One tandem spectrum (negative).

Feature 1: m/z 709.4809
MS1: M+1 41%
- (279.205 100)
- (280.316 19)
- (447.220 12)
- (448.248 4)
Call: Best ion formula, uncertain: C40H70O8P-. This scan alone may not settle the call. Much of the strong signal is not assigned to this ion. Retention 96.6 min. Collision energy 35.

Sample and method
Listed for the study as a whole: Petroselinum crispum, blank sample
Acquired on: LTQ-FT (Thermo Fisher Scientific)
Sample: cultivar: Paramount; tissue: shoot; organism: Petroselinum crispum
Title: LC-MS analysis of parsley
